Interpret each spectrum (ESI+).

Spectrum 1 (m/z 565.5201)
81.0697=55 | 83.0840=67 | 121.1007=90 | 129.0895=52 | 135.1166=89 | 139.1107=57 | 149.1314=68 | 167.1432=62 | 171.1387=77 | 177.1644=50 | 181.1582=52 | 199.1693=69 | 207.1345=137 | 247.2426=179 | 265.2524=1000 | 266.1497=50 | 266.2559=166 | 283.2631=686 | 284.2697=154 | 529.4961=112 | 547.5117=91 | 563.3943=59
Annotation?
Ion formula C36H69O4+; adduct and structure open. A better scan would help confirm this. It comes off at 464 s.

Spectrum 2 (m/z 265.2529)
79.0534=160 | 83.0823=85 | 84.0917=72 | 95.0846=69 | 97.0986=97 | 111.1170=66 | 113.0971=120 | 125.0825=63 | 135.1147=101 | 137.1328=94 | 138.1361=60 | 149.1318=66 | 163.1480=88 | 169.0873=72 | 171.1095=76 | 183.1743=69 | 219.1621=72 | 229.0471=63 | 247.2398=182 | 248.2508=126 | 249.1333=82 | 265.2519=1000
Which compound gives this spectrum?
Tentative composition C18H33O+. It comes off at 464 s.

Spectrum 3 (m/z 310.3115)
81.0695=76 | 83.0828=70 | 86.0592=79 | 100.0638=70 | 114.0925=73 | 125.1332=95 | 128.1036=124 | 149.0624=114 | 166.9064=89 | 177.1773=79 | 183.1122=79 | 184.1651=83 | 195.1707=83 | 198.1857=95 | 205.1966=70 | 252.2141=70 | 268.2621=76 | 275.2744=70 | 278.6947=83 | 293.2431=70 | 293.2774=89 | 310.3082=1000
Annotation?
Ion formula C20H40NO+; adduct and structure open. A better scan would help confirm this. It comes off at 466 s.

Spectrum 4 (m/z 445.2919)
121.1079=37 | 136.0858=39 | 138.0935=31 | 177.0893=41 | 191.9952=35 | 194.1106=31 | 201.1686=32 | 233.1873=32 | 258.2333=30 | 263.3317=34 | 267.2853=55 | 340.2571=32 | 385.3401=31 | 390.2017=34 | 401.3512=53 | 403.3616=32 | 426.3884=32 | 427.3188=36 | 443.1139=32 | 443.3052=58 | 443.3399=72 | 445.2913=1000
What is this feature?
Tentative composition C25H42NaO5+. This ion alone may not settle the call. It comes off at 469 s.

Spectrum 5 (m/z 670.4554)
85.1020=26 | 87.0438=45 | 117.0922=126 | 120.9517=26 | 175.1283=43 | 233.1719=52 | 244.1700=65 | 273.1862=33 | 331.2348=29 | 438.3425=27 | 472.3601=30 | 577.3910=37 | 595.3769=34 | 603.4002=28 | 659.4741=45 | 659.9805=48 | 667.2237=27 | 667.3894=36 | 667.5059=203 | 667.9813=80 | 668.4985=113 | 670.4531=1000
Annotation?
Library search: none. No confident formula. By mass alone: 87.0438 C4H7O2+. It comes off at 470 s.

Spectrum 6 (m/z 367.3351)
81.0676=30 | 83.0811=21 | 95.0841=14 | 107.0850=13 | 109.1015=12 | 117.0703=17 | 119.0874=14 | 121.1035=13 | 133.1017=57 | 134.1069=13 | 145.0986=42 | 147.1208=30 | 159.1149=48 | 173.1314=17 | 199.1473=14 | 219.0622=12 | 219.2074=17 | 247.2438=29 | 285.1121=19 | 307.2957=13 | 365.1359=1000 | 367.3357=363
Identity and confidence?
Ion formula C27H43+; adduct and structure open. A better scan would help confirm this. Some main peaks are unassigned, so the spectrum may be mixed. It comes off at 474 s.

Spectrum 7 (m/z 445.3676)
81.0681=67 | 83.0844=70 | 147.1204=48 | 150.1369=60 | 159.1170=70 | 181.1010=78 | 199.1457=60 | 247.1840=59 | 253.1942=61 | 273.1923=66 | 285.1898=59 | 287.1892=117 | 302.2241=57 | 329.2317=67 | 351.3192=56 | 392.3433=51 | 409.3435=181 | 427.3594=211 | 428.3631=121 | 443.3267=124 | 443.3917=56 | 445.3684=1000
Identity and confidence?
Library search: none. No confident formula. Mass differences fit 2 H2O to 409.3435. By mass alone: 83.0844 C6H11+. It comes off at 474 s.

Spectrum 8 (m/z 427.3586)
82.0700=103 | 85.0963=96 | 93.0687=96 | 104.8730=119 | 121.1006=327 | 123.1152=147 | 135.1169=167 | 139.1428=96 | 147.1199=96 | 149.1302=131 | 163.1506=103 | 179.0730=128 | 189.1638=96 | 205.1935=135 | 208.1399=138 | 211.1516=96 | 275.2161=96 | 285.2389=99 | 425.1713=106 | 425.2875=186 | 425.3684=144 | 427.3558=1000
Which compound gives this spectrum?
Tentative composition C29H47O2+. A better scan would help confirm this. It comes off at 476 s.

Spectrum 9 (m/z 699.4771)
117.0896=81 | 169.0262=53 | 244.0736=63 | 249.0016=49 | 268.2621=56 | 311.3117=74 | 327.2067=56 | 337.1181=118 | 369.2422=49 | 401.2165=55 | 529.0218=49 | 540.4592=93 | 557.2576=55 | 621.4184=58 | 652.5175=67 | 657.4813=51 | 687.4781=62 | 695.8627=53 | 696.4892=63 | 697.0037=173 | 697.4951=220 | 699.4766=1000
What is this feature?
Tentative composition C40H68NaO8+. This ion alone may not settle the call. It comes off at 478 s.

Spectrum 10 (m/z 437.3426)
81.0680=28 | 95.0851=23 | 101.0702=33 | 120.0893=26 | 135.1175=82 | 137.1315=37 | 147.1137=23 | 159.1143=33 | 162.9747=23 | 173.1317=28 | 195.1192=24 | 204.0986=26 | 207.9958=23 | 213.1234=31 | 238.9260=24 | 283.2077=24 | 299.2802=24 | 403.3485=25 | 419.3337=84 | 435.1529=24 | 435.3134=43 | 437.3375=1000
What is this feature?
Tentative composition C30H45O2+. A better scan would help confirm this. It comes off at 479 s.

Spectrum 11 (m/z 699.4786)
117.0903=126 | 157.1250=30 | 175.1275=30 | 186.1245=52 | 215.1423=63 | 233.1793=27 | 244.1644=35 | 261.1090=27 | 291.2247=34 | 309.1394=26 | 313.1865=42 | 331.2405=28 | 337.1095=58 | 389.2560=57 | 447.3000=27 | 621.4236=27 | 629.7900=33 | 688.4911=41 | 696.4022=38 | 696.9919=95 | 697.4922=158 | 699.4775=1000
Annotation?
Tentative composition C40H68NaO8+. This ion alone may not settle the call. It comes off at 481 s.

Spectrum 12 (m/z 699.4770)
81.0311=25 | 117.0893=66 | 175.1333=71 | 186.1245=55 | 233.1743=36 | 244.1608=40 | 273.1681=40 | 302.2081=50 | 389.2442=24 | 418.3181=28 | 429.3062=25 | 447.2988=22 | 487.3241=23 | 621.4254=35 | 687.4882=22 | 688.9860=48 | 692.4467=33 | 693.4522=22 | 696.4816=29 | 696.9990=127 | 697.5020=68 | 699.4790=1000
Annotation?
Tentative composition C40H68NaO8+. This ion alone may not settle the call. It comes off at 481 s.

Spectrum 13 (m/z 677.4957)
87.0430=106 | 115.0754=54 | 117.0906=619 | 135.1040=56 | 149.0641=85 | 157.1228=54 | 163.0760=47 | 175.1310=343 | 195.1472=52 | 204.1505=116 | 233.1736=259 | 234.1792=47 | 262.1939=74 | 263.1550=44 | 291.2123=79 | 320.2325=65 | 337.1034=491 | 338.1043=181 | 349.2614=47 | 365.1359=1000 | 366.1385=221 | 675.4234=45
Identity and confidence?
Tentative composition C40H69O8+. A better scan would help confirm this. It comes off at 481 s.

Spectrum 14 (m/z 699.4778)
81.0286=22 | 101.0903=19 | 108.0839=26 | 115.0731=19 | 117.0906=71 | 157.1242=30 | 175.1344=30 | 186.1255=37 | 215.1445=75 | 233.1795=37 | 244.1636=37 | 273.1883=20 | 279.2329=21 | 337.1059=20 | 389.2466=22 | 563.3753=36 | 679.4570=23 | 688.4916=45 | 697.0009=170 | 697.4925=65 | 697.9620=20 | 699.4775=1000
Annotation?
Tentative composition C40H68NaO8+. This ion alone may not settle the call. It comes off at 482 s.

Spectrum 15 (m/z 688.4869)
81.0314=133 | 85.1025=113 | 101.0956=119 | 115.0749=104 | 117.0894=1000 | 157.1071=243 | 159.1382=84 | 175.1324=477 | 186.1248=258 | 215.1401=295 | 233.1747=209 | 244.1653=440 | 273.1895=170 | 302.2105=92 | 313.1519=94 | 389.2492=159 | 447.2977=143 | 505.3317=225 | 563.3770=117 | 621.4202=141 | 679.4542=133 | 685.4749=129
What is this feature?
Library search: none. No confident formula. By mass alone: 157.1071 C6H13N4O+, 115.0749 C6H11O2+, 101.0956 C6H13O+. It comes off at 482 s.

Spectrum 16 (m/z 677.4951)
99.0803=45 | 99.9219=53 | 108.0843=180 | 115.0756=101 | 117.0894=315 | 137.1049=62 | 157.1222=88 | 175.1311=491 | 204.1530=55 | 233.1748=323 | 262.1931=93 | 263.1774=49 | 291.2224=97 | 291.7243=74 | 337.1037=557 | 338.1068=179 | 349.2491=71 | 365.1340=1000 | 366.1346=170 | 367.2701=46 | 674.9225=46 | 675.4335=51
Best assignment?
Tentative composition C40H69O8+. A better scan would help confirm this. It comes off at 484 s.

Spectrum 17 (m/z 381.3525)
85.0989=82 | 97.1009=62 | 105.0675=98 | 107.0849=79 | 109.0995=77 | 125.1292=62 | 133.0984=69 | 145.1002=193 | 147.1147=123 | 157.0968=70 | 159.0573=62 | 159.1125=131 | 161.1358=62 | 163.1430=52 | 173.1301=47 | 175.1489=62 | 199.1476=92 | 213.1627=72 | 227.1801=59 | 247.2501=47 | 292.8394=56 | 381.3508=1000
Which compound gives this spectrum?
Tentative composition C28H45+. A better scan would help confirm this. It comes off at 485 s.

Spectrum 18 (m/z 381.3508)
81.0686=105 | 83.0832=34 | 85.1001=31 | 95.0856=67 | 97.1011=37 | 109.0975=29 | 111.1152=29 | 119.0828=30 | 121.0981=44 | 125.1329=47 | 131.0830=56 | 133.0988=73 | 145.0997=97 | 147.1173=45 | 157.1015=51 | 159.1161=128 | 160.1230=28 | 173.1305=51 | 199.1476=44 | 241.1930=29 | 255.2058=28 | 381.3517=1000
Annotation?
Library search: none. No confident formula. By mass alone: 159.1161 C12H15+, 145.0997 C11H13+, 97.1011 C7H13+, 95.0856 C7H11+, 85.1001 C6H13+. It comes off at 486 s.

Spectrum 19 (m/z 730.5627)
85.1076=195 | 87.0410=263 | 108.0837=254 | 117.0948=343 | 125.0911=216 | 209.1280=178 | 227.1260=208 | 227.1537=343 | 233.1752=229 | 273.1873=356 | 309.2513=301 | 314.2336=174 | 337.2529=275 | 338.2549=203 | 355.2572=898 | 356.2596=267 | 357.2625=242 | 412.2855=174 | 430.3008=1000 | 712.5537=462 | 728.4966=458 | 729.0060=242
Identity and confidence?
Tentative composition C44H76NO7+. A better scan would help confirm this. Some main peaks are unassigned, so the spectrum may be mixed. It comes off at 487 s.

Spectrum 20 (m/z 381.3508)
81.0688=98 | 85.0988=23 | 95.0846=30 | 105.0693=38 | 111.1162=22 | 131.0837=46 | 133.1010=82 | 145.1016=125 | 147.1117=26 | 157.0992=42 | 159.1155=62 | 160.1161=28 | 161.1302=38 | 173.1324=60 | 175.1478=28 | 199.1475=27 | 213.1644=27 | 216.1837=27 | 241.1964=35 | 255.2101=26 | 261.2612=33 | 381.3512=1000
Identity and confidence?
Tentative composition C28H45+. A better scan would help confirm this. It comes off at 487 s.

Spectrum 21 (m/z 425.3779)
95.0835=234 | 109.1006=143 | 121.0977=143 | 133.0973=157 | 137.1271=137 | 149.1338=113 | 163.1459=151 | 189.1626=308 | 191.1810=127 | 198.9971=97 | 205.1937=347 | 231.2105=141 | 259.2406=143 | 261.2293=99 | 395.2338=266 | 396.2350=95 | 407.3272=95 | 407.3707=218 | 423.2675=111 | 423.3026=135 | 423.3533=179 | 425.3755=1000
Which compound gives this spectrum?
Ion formula C30H49O+; adduct and structure open. It comes off at 488 s.

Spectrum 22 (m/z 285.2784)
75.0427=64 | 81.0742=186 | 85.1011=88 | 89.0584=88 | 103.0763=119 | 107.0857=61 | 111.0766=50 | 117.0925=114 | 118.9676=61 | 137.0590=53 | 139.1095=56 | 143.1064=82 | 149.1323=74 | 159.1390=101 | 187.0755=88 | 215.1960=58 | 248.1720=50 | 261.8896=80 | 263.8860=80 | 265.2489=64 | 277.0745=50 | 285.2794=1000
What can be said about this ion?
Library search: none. No confident formula. By mass alone: 143.1064 C8H15O2+, 85.1011 C6H13+. It comes off at 488 s.

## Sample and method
Sample origin: Homo sapiens
Acquired on: maXis
Run details: material: feces
Title: Danone fermentation study
Tags: fecal, fermentation, fermented foods
